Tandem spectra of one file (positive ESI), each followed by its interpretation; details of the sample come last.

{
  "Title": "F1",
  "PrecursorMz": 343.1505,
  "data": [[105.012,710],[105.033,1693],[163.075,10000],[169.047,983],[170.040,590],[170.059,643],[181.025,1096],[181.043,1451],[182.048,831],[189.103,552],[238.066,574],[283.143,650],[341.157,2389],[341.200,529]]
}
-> Tentatively Di(propylene glycol) dibenzoate, CC(COCC(C)OC(=O)c1ccccc1)OC(=O)c1ccccc1 or a related isomer (C20H22O5, [M+H]+). Retention time: 191 s.
Peak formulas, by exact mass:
105.033: C7H5O+
163.075: C10H11O2+ (loss of C10H12O3)
Possible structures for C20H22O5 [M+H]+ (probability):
Di(propylene glycol) dibenzoate, CC(COCC(C)OC(=O)c1ccccc1)OC(=O)c1ccccc1 43%
not listed 57%

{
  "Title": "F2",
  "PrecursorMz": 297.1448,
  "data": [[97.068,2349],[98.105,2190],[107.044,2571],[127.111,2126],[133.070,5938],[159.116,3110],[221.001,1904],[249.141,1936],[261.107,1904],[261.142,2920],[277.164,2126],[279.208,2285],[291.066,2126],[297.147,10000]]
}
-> Tentative composition C19H21O3+. This scan alone may not settle the call. Some main peaks are unassigned, so the spectrum may be mixed. Retention time: 193 s.

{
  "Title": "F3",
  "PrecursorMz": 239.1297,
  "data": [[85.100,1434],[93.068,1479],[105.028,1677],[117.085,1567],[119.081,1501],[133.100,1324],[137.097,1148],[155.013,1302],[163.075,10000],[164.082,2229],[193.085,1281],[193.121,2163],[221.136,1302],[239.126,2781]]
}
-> Ion C13H19O4+, likely [M+H]+ of C13H18O4; structure open. This scan alone may not settle the call. Retention time: 194 s.
Peak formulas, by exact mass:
85.100: C6H13+ (loss of C7H6O4)
93.068: C7H9+ (loss of C6H10O4)
133.100: C10H13+ (loss of C3H6O4)
137.097: C9H13O+ (loss of C4H6O3)
163.075: C10H11O2+ (loss of C3H8O2)
193.085: C11H13O3+ (loss of C2H6O)
193.121: C12H17O2+ (loss of CH2O2)
239.126: C13H19O4+ (precursor)
Possible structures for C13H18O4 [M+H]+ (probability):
1-(2-hydroxypropoxy)propan-2-yl benzoate, CC(O)COCC(C)OC(=O)c1ccccc1 31%
1-(1-hydroxypropan-2-yloxy)propan-2-yl benzoate, CC(CO)OCC(C)OC(=O)c1ccccc1 8%
not listed 61%

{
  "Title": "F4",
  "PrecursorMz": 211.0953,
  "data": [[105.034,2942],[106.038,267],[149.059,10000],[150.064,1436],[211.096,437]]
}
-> [M+H]+ of C11H14O4, probably 2-(2-Hydroxyethoxy)ethyl benzoate, O=C(OCCOCCO)c1ccccc1. Retention time: 194 s.
Peak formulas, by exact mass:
105.034: C7H5O+ benzoyl
149.059: C9H9O2+ (piece *CCOC(=O)c1ccccc1)
211.096: C11H15O4+ (precursor)
Possible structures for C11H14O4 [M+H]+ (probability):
2-(2-Hydroxyethoxy)ethyl benzoate, O=C(OCCOCCO)c1ccccc1 76%
not listed 24%

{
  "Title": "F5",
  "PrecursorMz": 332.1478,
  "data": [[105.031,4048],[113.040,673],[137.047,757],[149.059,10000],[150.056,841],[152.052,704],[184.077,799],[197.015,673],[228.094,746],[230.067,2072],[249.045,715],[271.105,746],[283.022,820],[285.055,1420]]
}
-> Tentative composition C18H22NO5+. Retention time: 195 s.
Peak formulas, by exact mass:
113.040: C9H5+
149.059: C9H9O2+ (loss of C9H13NO3)
150.056: C8H8NO2+ (loss of C10H14O3)
184.077: C12H10NO+ (loss of C6H12O4)

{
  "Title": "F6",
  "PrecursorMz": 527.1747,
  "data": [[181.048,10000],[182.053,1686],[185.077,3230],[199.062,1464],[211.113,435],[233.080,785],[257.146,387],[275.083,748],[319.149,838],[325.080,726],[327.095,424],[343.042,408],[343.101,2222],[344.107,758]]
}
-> Tentative composition C24H31O13+. Retention time: 197 s.
Peak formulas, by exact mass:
181.048: C9H9O4+
199.062: C9H11O5+
211.113: C15H15O+
233.080: C13H13O4+
325.080: C11H17O11+
327.095: C11H19O11+
343.101: C15H19O9+ (loss of C9H12O4)
Possible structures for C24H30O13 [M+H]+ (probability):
COc1cc(C(=O)OCC2OC(Oc3cc(OC)c(OC)c(OC)c3)C(O)C(O)C2O)cc(OC)c1O 15%
not listed 85%

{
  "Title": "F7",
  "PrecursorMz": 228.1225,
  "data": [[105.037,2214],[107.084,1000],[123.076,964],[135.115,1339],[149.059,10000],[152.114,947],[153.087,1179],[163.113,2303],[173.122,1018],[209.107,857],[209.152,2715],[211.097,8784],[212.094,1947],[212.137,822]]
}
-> [M+NH4]+ of C11H14O4, probably 2-(2-Hydroxyethoxy)ethyl benzoate, O=C(OCCOCCO)c1ccccc1. Class: Benzene and substituted derivatives. Retention time: 198 s.
Peak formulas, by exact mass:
107.084: C8H11+ (loss of C3H7NO4)
135.115: C10H15+ (loss of CH3NO4)
149.059: C9H9O2+ (piece *CCOC(=O)c1ccccc1)
211.097: C11H15O4+ (loss of NH3)
212.094: C10H14NO4+ (loss of CH4)
Possible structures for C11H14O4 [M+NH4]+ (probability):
2-(2-Hydroxyethoxy)ethyl benzoate, O=C(OCCOCCO)c1ccccc1 71%
not listed 29%

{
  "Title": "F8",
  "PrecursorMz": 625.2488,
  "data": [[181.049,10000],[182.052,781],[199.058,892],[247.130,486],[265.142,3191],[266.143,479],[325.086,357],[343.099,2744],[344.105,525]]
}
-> Tentatively COc1cc(C(=O)OCC2OC(OC3CC4(C)COC(C)(C3)C4(O)C=CC(C)=CC(=O)O)C(O)C(O)C2O)cc(OC)c1O or a related isomer (C30H40O14, [M+H]+). Class: Tannins. Retention time: 199 s.
Peak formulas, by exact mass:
181.049: C9H9O4+
265.142: C15H21O4+
Possible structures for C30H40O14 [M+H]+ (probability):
COc1cc(C(=O)OCC2OC(OC3CC4(C)COC(C)(C3)C4(O)C=CC(C)=CC(=O)O)C(O)C(O)C2O)cc(OC)c1O 62%
not listed 38%

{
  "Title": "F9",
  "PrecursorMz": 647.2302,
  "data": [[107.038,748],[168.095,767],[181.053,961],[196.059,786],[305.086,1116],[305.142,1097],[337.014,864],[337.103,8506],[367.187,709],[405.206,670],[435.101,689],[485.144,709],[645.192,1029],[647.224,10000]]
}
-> Ion C30H40NaO14+, likely [M+Na]+ of C30H40O14; structure open. Another ion of the same compound would help confirm this. Retention time: 199 s.
Peak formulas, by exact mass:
485.144: C23H26NaO10+ (loss of C7H14O4)
647.224: C30H40NaO14+ (precursor)

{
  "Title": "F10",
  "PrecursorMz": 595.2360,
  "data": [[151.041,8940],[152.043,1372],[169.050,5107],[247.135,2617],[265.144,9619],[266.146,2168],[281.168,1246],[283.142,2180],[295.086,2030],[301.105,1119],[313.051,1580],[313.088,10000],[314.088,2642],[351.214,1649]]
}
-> Ion C29H39O13+, likely [M+H]+ of C29H38O13; structure open. Retention time: 201 s.
Peak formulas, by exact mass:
169.050: C8H9O4+
247.135: C15H19O3+
265.144: C15H21O4+
283.142: C11H23O8+
301.105: C17H17O5+
313.088: C21H13O3+
Possible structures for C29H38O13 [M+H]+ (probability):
COc1cc(C(=O)OCC2OC(OC3CC4(C)COC(C)(C3)C4(O)C=CC(C)=CC(=O)O)C(O)C(O)C2O)ccc1O 31%
not listed 69%

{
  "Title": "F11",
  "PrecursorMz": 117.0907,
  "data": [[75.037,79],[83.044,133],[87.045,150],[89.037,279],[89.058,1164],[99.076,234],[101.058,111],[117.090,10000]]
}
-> Ion C6H13O2+, likely [M+H]+ of C6H12O2; structure open. This scan alone may not settle the call. Retention time: 204 s.
Peak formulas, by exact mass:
87.045: C4H7O2+ (loss of C2H6)
89.058: C4H9O2+ (loss of C2H4)
117.090: C6H13O2+ (precursor)
Possible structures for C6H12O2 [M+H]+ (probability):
Butyl acetate, CCCCOC(C)=O 27%
Ethyl isobutyrate, CCOC(=O)C(C)C 17%
ethyl butanoate, CCCC(=O)OCC 12%
not listed 44%

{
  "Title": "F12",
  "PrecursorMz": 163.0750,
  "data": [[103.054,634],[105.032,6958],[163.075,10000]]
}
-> Ion C10H11O2+, likely [M+H]+ of C10H10O2; structure open. This scan alone may not settle the call. Retention time: 205 s.
Peak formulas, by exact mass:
103.054: C8H7+ (loss of C2H4O2)
105.032: C7H5O+ (loss of C3H6O)
163.075: C10H11O2+ (precursor)
Possible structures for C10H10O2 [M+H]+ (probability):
Benzoylacetone, CC(=O)CC(=O)c1ccccc1 16%
[6-(2-methoxyethenyl)cyclohexa-2,4-dien-1-ylidene]methanone, COC=CC1C=CC=CC1=C=O 5%
Allyl benzoate, C=CCOC(=O)c1ccccc1 4%
not listed 75%

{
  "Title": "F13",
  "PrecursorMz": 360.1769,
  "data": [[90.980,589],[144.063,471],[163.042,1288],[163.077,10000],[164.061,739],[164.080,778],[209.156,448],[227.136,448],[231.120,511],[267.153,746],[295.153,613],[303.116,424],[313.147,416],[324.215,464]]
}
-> Tentatively Di(propylene glycol) dibenzoate, CC(COCC(C)OC(=O)c1ccccc1)OC(=O)c1ccccc1 or a related isomer (C20H22O5, [M+NH4]+). This scan alone may not settle the call. Retention time: 205 s.
Peak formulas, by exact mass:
163.077: C10H11O2+ (loss of C10H15NO3)
209.156: C13H21O2+ (loss of C7H5NO3)
295.153: C16H23O5+ (loss of C4H3N)
Possible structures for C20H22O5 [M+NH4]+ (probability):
Di(propylene glycol) dibenzoate, CC(COCC(C)OC(=O)c1ccccc1)OC(=O)c1ccccc1 26%
2-(2-benzoyloxypropoxy)propyl benzoate, CC(COC(=O)c1ccccc1)OCC(C)OC(=O)c1ccccc1 9%
2-(1-benzoyloxypropan-2-yloxy)propyl benzoate, CC(COC(=O)c1ccccc1)OC(C)COC(=O)c1ccccc1 8%
3-(3-benzoyloxypropoxy)propyl benzoate, O=C(OCCCOCCCOC(=O)c1ccccc1)c1ccccc1 6%
not listed 51%

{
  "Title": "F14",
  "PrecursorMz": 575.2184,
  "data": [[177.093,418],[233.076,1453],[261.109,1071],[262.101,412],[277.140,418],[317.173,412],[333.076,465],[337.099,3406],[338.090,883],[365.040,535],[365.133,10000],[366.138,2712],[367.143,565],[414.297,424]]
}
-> Tentative composition C31H36NaO9+. This scan alone may not settle the call. Retention time: 211 s.
Peak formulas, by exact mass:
177.093: C11H13O2+
233.076: C11H14NaO4+
261.109: C13H18NaO4+
277.140: C14H22NaO4+
365.133: C20H22NaO5+

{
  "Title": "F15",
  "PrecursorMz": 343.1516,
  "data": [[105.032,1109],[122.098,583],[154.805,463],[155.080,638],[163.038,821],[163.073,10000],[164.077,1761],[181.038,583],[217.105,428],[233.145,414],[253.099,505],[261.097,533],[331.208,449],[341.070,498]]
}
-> Tentative composition C20H23O5+. Some main peaks are unassigned, so the spectrum may be mixed. Retention time: 211 s.

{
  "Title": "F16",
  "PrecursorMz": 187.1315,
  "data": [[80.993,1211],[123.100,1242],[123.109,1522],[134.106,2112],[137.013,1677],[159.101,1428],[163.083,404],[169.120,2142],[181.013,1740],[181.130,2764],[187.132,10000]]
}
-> Tentative composition C10H19O3+. This scan alone may not settle the call. Retention time: 213 s.

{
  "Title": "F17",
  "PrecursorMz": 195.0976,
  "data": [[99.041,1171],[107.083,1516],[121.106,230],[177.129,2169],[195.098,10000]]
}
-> Ion C9H16NaO3+, likely [M+Na]+ of C9H16O3; structure open. Another ion of the same compound would help confirm this. Retention time: 214 s.
Peak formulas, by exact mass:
99.041: C3H8NaO2+ (loss of C6H8O)
195.098: C9H16NaO3+ (precursor)

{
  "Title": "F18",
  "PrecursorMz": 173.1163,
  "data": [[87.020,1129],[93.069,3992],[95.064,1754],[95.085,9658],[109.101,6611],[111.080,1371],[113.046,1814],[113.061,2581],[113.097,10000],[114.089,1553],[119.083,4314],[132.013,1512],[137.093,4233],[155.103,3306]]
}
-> Ion C9H17O3+, likely [M+H]+ of C9H16O3; structure open. This scan alone may not settle the call. Retention time: 214 s.
Peak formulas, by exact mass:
93.069: C7H9+ (loss of C2H8O3)
95.085: C7H11+ (loss of C2H6O3)
109.101: C8H13+ (loss of CH2O2 + H2O)
111.080: C7H11O+ (loss of C2H6O2)
113.061: C6H9O2+ (loss of C3H8O)
113.097: C7H13O+ (loss of C2H4O2)

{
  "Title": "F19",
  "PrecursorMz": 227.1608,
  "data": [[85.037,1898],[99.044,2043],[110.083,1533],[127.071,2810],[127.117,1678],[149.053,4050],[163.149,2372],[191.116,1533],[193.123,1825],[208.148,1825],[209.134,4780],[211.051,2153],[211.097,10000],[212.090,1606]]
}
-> Tentative composition C13H23O3+. This scan alone may not settle the call. Some main peaks are unassigned, so the spectrum may be mixed. Retention time: 215 s.

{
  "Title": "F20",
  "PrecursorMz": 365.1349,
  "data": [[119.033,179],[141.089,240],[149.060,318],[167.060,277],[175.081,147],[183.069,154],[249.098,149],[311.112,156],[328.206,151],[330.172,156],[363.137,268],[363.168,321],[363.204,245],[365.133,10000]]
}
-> The ion is C20H22NaO5+. Another ion of the same compound would help confirm this. Retention time: 216 s.

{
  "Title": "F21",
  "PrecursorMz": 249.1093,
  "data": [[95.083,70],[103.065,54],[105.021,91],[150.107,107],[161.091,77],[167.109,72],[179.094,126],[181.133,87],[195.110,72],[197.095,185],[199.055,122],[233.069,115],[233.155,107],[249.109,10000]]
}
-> Tentative composition C12H18NaO4+. Another ion of the same compound would help confirm this. Retention time: 220 s.

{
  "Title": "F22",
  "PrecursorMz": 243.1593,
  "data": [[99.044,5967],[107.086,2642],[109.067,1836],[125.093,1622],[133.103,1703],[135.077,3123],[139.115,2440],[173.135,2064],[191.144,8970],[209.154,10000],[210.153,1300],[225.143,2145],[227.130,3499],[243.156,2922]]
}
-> Tentative composition C13H23O4+. This scan alone may not settle the call. Retention time: 221 s.

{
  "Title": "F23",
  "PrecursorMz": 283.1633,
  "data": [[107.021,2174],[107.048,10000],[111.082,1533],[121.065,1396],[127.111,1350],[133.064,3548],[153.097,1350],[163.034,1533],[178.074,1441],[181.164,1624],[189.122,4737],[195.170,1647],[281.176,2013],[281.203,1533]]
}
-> Ranked ion formulas (unconfirmed): C14H23N2O4+, score 0.55. The first would be C14H22N2O4 as [M+H]+. Assuming C14H23N2O4+: fragments: 189.122 C8H17N2O3+, 133.064 C9H9O+, 127.111 C8H15O+, 121.065 C8H9O+, 111.082 C7H11O+, 107.048 C7H7O+. Retention time: 222 s.

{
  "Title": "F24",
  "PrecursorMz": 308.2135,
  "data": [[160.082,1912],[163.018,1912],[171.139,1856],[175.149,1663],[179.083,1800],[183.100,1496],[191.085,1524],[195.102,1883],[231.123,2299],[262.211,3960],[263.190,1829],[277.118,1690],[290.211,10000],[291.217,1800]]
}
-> Precursor loses CH2O2 to 262.211. Retention time: 223 s.

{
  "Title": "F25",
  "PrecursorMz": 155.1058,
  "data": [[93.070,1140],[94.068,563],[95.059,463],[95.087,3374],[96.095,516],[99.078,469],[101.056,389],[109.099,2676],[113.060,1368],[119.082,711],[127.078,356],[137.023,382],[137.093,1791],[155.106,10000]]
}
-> The ion is C9H15O2+. This scan alone may not settle the call. Retention time: 224 s.

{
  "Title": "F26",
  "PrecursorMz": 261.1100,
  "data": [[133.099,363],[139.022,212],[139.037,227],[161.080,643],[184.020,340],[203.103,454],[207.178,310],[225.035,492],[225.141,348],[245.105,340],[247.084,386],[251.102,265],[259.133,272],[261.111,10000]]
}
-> Tentative composition C13H18NaO4+. Another ion of the same compound would help confirm this. Retention time: 227 s.

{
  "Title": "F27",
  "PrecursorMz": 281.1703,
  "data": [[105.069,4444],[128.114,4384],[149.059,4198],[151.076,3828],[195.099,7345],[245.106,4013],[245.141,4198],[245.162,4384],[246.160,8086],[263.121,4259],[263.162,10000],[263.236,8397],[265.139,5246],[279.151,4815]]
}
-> Tentative composition C14H26NaO4+. Another ion of the same compound would help confirm this. Some main peaks are unassigned, so the spectrum may be mixed. Retention time: 228 s.

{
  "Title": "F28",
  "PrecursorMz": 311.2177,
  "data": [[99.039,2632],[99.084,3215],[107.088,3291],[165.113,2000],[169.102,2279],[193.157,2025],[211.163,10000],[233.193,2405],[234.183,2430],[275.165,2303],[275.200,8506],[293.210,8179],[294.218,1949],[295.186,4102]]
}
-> Tentative composition C18H31O4+. This scan alone may not settle the call. Some main peaks are unassigned, so the spectrum may be mixed. Retention time: 229 s.

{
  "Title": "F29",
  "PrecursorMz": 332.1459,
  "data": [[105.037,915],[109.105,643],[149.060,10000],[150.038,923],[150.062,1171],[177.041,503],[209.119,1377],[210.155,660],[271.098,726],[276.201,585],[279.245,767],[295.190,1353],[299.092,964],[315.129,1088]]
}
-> The ion is C18H22NO5+. This scan alone may not settle the call. Retention time: 229 s.
Peak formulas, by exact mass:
149.060: C9H9O2+ (loss of C9H13NO3)
209.119: C12H17O3+ (loss of C6H5NO2)
271.098: C16H15O4+ (loss of C2H7NO)
Possible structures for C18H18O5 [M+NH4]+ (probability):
Diethylene glycol dibenzoate, O=C(OCCOCCOC(=O)c1ccccc1)c1ccccc1 30%
not listed 70%

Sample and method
Organism: Homo sapiens
MS platform: maXis
Preparation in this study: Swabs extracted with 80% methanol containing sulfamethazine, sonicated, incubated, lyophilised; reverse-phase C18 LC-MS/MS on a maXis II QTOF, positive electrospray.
This injection: treatment: decomposition of donor body outdoors; material: skin swab; extract: 80% methanol; method: reverse phase C18, positive ESI, maXis II; clinical group: deceased
Data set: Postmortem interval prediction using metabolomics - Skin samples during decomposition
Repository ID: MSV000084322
